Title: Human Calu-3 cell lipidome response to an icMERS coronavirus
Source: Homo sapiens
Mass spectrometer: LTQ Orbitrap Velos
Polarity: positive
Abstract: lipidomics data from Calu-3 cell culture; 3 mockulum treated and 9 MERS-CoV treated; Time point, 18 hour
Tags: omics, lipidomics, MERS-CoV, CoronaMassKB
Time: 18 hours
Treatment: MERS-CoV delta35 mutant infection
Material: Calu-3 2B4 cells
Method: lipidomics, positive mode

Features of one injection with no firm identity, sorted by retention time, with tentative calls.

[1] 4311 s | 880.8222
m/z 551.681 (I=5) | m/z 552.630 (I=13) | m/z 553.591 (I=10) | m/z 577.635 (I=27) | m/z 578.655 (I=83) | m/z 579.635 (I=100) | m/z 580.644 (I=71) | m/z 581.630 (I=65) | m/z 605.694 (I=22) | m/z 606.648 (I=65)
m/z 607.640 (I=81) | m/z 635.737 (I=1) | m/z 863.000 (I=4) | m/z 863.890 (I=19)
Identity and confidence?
Composition C55H108NO6+; not identified further. What was isolated is the M+2 isotope of that ion.

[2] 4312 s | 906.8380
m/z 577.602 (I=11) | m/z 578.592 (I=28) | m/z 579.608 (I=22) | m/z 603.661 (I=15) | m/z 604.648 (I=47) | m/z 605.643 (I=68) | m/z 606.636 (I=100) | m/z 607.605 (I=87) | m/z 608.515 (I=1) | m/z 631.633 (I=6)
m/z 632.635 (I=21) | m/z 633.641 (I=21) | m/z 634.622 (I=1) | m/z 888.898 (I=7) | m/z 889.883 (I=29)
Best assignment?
Composition C57H110NO6+; not identified further. What was isolated is the M+2 isotope of that ion.

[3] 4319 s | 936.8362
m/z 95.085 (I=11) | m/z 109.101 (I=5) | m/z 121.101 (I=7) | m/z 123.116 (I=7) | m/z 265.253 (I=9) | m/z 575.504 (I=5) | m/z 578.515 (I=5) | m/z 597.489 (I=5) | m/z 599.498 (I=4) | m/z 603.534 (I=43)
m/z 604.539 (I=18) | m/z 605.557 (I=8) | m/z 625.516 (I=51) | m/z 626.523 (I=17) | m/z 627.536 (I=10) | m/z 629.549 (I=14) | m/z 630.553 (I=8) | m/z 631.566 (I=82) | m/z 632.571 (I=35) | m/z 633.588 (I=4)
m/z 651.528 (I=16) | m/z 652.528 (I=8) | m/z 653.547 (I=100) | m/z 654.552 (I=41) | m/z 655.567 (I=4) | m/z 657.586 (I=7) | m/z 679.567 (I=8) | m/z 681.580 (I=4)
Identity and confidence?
Best ion formula, uncertain: C61H110NO5+.
